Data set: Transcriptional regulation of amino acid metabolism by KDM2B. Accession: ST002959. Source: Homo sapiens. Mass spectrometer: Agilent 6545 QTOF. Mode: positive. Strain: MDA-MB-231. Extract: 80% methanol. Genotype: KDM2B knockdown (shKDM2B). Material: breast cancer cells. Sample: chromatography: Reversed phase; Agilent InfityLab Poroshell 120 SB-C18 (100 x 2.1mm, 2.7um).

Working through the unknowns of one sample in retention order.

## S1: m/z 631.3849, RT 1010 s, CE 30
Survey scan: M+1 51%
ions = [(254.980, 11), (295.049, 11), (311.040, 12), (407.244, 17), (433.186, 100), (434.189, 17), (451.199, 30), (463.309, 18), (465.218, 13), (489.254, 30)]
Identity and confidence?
No confident match or formula.

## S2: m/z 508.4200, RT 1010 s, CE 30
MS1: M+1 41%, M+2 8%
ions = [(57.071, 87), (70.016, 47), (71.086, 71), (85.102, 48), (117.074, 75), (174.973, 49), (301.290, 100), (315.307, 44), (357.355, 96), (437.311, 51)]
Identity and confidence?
Fragments with one fitting formula: 85.102 C6H13+, 71.086 C5H11+.

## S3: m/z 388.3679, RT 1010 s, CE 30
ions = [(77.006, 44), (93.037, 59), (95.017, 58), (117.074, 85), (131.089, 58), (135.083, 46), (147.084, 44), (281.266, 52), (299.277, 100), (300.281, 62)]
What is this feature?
Unknown.

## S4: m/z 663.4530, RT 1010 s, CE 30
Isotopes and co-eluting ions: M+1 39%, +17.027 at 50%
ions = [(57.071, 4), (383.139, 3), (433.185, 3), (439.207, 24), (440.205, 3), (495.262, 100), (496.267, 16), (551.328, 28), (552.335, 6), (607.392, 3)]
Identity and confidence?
Best ion formula, uncertain: C42H64O4P+. This spectrum alone may not be enough to confirm it.

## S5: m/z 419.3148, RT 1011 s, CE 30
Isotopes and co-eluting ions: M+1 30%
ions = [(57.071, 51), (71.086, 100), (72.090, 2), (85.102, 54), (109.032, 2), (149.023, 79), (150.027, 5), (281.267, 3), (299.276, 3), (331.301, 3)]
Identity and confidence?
Formula candidates: C26H43O4+ (58% of fragment height). Under C26H43O4+: fragments: 149.023 C8H5O3+, 85.102 C6H13+, 71.086 C5H11+, 57.071 C4H9+.

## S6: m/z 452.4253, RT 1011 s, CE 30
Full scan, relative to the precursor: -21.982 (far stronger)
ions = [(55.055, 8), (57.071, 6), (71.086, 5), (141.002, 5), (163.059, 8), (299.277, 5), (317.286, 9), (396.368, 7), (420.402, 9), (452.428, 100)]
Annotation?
Precursor loses CH4O to 420.402. Fragments with one fitting formula: 71.086 C5H11+.

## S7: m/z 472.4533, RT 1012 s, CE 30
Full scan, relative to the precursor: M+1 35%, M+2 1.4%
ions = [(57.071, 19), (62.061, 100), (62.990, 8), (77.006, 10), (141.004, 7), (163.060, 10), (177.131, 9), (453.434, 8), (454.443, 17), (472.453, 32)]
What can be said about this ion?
No confident match or formula.

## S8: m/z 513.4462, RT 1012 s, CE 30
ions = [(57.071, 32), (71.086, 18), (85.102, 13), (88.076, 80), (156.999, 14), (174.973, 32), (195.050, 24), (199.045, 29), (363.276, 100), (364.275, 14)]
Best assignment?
Fragments with one fitting formula: 88.076 C4H10NO+, 85.102 C6H13+, 71.086 C5H11+.

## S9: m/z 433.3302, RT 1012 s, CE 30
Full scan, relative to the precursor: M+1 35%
ions = [(57.071, 61, "C4H9+"), (71.086, 99, "C5H11+"), (85.102, 69, "C6H13+"), (138.989, 19), (141.004, 23), (149.023, 90, "C8H5O3+"), (156.999, 100), (299.276, 21), (331.301, 17, "C23H39O+"), (377.289, 18)]
Annotation?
Best ion formula, uncertain: C27H45O4+. Likely class: Benzene and substituted derivatives.

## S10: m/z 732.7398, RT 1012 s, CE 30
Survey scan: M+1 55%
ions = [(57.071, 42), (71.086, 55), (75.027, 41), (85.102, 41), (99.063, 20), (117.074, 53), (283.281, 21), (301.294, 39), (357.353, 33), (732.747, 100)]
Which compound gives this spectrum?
Fragments with one fitting formula: 85.102 C6H13+, 71.086 C5H11+.

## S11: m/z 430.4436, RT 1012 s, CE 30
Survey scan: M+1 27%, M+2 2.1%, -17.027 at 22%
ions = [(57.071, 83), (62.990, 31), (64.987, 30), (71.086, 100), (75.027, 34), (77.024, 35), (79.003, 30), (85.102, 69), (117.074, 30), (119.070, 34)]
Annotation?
Fragments with one fitting formula: 119.070 C5H11O3+, 85.102 C6H13+, 77.024 C2H5O3+, 71.086 C5H11+.

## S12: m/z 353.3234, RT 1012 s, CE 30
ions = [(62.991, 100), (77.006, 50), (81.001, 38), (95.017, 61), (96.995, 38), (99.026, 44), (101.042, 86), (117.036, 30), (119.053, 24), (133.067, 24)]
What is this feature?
Unassigned.

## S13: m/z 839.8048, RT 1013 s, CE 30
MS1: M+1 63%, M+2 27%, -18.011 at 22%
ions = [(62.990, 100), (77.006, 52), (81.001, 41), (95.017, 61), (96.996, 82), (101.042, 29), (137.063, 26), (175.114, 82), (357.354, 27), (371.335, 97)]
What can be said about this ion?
No confident match or formula.

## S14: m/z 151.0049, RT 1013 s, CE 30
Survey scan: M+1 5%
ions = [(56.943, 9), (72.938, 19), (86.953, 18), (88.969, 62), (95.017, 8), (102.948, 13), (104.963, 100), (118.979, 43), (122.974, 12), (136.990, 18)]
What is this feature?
Likely inorganic or metal-containing ion.

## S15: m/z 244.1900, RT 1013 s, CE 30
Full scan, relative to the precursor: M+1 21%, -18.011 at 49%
ions = [(69.071, 10, "C5H9+"), (81.071, 17, "C6H9+"), (83.086, 20, "C6H11+"), (95.086, 18, "C7H11+"), (97.102, 15, "C7H13+"), (109.102, 10, "C8H13+"), (163.148, 31, "C12H19+ (loss of CH7NO3)"), (180.175, 29, "C12H22N+ (loss of CH2O2 + H2O)"), (181.159, 18, "C12H21O+ (loss of CH5NO2)"), (226.180, 100)]
What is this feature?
Ion C13H26NO3+, likely [M+H]+ of C13H25NO3; structure open. Likely class: Fatty Acyls.
Candidates for C13H25NO3 [M+H]+, with the chance of each: 13-amino-13-oxotridecanoic acid, NC(=O)CCCCCCCCCCCC(=O)O (in silico) 0.21; something else 0.79

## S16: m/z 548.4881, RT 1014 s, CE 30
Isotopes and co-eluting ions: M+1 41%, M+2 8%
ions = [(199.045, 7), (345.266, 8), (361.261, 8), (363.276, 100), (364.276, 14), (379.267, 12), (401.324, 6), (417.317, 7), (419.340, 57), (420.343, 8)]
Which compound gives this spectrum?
Formula candidates: C31H66NO6+ (43% of fragment height).

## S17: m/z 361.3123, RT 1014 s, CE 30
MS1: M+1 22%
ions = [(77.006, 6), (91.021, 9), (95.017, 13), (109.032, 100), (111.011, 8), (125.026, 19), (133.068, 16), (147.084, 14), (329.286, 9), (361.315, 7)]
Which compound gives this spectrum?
Best ion formula, uncertain: C21H43O4+. The selected precursor is its M+2 isotope peak.

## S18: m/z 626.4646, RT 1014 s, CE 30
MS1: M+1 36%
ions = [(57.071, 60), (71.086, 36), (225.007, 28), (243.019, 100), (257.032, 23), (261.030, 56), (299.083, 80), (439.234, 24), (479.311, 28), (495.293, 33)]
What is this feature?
Fragments with one fitting formula: 71.086 C5H11+.

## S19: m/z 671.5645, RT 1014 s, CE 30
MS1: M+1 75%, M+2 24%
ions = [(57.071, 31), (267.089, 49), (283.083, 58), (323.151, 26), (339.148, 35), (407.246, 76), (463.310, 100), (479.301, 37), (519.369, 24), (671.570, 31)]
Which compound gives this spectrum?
Unknown.

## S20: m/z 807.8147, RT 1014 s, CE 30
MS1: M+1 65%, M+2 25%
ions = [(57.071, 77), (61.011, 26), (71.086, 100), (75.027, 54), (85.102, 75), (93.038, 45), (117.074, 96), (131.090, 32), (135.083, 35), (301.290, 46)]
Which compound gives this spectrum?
Fragments with one fitting formula: 85.102 C6H13+, 71.086 C5H11+.

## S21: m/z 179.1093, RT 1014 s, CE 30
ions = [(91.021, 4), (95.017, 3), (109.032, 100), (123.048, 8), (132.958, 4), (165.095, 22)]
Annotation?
Formula candidates: C8H19O2S+ (61% of fragment height). The first would be C8H18O2S as [M+H]+. Under C8H19O2S+: main product ions: 165.095 C7H17O2S+, 123.048 C4H11O2S+, 109.032 C3H9O2S+.

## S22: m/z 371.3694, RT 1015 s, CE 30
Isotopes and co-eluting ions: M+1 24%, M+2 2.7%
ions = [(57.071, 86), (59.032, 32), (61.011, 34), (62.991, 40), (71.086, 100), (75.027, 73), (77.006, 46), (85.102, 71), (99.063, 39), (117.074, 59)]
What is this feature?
Fragments with one fitting formula: 85.102 C6H13+, 71.086 C5H11+.

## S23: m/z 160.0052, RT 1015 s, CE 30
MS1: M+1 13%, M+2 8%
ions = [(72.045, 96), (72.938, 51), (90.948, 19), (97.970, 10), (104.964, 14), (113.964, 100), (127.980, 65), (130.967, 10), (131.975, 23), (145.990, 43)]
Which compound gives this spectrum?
Likely inorganic or metal-containing ion.

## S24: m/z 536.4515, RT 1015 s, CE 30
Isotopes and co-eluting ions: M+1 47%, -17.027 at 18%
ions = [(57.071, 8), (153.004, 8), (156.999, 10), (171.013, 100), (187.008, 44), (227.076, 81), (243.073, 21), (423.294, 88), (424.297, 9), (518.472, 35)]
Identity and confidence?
Fragments with one fitting formula: 57.071 C4H9+.

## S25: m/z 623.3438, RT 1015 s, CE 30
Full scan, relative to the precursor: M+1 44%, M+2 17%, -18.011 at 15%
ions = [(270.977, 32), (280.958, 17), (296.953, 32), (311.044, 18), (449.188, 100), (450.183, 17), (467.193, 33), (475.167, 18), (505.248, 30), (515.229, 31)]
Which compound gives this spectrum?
Unknown.

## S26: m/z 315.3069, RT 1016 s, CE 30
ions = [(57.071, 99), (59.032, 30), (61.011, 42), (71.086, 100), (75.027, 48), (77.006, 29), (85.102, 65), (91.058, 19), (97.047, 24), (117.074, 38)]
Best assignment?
Fragments with one fitting formula: 85.102 C6H13+, 71.086 C5H11+.

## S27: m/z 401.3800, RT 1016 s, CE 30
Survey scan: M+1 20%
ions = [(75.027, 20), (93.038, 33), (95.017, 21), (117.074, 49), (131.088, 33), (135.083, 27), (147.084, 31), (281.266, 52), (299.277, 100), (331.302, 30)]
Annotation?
Unknown.

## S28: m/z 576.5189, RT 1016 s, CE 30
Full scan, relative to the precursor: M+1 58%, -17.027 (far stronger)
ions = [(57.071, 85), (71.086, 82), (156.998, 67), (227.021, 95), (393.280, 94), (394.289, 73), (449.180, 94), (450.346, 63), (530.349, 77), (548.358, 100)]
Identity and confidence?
Fragments with one fitting formula: 71.086 C5H11+.

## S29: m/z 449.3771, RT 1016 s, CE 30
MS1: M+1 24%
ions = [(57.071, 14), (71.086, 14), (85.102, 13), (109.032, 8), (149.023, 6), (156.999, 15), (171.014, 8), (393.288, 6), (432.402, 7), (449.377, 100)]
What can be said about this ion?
Fragments with one fitting formula: 85.102 C6H13+, 71.086 C5H11+.

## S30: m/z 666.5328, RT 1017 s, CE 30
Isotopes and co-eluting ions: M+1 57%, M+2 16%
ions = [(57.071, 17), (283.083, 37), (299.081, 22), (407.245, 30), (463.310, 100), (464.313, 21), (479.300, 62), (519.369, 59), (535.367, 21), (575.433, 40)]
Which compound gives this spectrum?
Unassigned.
